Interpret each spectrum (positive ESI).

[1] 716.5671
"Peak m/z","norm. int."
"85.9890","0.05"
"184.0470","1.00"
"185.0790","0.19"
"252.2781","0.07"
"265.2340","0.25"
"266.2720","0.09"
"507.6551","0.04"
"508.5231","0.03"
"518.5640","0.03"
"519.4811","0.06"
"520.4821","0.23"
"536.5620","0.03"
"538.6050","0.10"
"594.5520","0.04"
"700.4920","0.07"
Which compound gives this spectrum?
Ion formula C40H78NO9+; adduct and structure open. A better scan would help confirm this. Some main peaks are unassigned, so the spectrum may be mixed. Eluted at 22.1 min.

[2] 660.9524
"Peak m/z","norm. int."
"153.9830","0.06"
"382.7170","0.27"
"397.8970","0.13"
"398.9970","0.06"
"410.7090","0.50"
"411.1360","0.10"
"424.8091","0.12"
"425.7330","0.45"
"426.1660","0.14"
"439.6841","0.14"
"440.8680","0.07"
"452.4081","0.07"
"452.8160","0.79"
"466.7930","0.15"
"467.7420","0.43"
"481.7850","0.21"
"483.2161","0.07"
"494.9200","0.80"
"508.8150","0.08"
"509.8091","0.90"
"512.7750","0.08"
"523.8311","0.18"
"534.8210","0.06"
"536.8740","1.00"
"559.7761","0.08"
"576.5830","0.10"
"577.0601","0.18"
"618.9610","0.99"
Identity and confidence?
Reads as inorganic or metal-containing ion. Confidence 0.65. Eluted at 22.0 min.

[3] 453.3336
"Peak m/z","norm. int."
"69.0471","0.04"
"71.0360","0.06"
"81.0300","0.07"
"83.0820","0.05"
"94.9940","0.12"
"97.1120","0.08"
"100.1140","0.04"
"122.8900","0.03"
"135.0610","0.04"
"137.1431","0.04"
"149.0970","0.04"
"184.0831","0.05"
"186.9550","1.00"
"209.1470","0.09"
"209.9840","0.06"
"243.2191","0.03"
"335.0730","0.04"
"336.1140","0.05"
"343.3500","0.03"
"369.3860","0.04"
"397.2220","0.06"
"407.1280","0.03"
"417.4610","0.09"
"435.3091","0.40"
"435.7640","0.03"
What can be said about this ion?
Tentative composition C28H46NaO3+. Another ion of the same compound would help confirm this. Eluted at 22.1 min.

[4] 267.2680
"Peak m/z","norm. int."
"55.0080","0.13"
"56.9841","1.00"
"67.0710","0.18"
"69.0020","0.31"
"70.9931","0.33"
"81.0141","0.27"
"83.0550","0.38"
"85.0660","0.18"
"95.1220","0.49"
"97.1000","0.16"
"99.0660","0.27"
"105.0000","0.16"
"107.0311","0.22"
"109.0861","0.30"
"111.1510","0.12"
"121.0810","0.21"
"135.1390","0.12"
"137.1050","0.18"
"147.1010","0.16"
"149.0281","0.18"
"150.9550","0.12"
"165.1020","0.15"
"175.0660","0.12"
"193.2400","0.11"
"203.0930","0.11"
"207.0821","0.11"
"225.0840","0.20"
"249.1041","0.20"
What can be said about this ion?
No confident formula. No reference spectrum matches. Eluted at 22.1 min.

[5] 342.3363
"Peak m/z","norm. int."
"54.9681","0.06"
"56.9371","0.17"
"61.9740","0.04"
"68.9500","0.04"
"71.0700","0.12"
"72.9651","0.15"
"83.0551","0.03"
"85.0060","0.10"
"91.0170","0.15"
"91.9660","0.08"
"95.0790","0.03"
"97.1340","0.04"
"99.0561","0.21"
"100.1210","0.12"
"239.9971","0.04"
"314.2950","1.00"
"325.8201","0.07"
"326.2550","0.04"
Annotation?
Ion formula C21H44NO2+; adduct and structure open. A better scan would help confirm this. Some main peaks are unassigned, so the spectrum may be mixed. Eluted at 22.1 min.

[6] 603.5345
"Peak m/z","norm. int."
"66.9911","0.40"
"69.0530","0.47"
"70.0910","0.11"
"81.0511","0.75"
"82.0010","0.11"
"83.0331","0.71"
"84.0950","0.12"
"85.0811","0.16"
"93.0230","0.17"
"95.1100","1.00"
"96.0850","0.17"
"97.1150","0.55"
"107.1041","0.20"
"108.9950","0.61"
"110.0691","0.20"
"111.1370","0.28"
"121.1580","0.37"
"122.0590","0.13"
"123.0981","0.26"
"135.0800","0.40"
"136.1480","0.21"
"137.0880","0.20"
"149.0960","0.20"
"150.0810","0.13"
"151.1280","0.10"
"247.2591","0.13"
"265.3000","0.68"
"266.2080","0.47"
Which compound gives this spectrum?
Ion formula C39H71O4+; adduct and structure open. A better scan would help confirm this. Some main peaks are unassigned, so the spectrum may be mixed. Eluted at 22.1 min.

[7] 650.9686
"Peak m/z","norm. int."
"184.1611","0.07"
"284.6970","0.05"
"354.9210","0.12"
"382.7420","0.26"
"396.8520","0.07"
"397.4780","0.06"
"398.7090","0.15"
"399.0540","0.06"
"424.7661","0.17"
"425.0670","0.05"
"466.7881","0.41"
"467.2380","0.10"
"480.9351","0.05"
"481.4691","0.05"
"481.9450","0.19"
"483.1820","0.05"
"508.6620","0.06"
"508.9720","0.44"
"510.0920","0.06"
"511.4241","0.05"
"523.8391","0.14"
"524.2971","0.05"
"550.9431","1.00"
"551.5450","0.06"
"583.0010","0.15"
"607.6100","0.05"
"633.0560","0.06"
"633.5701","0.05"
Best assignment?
Reads as inorganic or metal-containing ion. Confidence 0.65. Eluted at 22.1 min.

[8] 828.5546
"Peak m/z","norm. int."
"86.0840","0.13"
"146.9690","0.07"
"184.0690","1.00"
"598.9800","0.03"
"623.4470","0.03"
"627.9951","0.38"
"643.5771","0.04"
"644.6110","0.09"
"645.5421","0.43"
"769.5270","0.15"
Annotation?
Tentative composition C48H79NO8P+. Eluted at 22.1 min.

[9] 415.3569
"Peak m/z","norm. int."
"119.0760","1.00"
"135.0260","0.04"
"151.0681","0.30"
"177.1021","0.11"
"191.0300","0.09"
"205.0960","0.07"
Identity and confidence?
Ion formula C28H47O2+; adduct and structure open. A better scan would help confirm this. Some main peaks are unassigned, so the spectrum may be mixed. Eluted at 22.1 min.

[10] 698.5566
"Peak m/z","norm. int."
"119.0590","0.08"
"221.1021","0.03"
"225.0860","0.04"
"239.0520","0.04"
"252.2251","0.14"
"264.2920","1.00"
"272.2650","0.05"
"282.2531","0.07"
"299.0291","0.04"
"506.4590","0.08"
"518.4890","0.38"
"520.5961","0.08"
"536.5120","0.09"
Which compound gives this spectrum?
Tentative composition C40H76NO8+. Some main peaks are unassigned, so the spectrum may be mixed. Eluted at 22.0 min.

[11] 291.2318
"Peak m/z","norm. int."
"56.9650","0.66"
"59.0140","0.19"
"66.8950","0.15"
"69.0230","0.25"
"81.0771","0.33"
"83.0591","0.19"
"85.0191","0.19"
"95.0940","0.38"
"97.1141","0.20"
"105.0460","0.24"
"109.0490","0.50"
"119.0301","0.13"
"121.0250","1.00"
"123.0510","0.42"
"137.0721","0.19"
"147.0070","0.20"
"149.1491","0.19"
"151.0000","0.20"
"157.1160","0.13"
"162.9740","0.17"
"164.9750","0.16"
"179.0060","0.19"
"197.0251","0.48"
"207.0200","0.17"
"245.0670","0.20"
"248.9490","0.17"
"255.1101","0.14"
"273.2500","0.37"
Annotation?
Tentative composition C19H31O2+. Some main peaks are unassigned, so the spectrum may be mixed. Eluted at 22.0 min.

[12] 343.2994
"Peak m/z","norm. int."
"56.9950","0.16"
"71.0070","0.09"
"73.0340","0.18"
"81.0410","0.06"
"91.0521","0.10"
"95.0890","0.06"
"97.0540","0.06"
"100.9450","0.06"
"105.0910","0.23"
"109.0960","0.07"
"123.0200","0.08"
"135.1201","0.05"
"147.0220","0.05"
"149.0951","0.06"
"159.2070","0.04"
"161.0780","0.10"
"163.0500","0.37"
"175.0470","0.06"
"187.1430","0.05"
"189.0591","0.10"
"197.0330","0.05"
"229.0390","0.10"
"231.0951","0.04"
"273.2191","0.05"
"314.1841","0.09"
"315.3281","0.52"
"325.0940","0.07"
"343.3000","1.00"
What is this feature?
No confident formula. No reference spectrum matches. Eluted at 22.0 min.

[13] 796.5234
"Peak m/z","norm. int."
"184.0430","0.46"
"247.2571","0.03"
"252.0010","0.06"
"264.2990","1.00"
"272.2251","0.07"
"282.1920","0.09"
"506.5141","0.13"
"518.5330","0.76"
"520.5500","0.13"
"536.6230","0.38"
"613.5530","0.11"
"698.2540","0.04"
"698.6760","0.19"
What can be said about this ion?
Ion formula C40H78NO12S+; adduct and structure open. A better scan would help confirm this. Eluted at 22.0 min.

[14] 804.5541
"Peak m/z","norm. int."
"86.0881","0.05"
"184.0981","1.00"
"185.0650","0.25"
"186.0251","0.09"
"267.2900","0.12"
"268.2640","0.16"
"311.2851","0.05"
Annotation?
Tentative composition C46H79NO8P+. A better scan would help confirm this. Eluted at 22.1 min.

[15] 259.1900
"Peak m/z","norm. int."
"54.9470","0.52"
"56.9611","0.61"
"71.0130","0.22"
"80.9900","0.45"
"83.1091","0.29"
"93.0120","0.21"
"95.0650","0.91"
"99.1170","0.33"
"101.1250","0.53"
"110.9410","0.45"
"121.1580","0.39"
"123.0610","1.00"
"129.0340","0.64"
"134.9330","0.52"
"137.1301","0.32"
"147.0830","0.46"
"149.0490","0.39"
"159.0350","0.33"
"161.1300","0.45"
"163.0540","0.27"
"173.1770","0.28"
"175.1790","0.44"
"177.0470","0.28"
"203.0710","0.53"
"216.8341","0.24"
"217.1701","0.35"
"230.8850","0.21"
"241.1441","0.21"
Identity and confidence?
No confident formula. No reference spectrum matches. Eluted at 22.1 min.

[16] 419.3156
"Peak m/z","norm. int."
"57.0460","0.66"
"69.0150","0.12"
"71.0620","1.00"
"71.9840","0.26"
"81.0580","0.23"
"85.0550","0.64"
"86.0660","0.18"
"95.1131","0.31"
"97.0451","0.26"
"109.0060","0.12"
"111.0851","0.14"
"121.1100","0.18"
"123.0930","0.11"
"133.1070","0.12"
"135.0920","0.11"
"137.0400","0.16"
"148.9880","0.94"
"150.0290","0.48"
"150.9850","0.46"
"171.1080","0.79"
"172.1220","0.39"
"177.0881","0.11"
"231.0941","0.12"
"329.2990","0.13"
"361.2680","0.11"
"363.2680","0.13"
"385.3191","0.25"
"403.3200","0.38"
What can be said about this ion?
Tentative composition C26H43O4+. Some main peaks are unassigned, so the spectrum may be mixed. Eluted at 22.1 min.

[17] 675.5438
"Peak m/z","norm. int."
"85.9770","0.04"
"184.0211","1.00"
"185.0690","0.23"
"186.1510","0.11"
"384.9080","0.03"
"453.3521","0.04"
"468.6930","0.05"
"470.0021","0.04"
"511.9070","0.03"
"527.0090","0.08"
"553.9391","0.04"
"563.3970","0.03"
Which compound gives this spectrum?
Ion formula C37H76N2O6P+; adduct and structure open. A better scan would help confirm this. Some main peaks are unassigned, so the spectrum may be mixed. Eluted at 22.1 min.

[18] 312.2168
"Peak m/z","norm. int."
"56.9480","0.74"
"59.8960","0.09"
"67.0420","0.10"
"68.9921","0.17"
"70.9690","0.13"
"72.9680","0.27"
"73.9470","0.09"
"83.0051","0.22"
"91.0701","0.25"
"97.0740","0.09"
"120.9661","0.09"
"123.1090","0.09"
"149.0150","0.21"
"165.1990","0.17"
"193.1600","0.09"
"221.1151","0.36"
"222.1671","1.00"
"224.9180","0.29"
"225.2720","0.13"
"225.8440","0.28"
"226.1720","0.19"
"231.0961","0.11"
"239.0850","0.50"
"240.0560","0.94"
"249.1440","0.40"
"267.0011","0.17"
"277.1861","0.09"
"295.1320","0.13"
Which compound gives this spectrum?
Tentative composition C17H30NO4+. Some main peaks are unassigned, so the spectrum may be mixed. Eluted at 22.2 min.

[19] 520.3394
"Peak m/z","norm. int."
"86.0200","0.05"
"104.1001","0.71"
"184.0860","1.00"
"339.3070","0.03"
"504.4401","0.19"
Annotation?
Ion formula C26H51NO7P+; adduct and structure open. Likely class: Glycerophospholipids. A better scan would help confirm this. Confidence 0.96. Eluted at 22.0 min.

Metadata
Species: Homo sapiens
Instrument: Orbitrap Eclipse
Study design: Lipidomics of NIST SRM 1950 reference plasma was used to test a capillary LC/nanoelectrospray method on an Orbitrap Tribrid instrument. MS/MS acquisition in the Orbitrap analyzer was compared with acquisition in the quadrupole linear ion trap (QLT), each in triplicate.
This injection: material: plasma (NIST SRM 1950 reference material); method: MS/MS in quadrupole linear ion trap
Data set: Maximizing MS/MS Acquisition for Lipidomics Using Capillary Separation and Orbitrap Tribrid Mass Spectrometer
Keywords: lipidomics, nanoLC, tribrid instrument
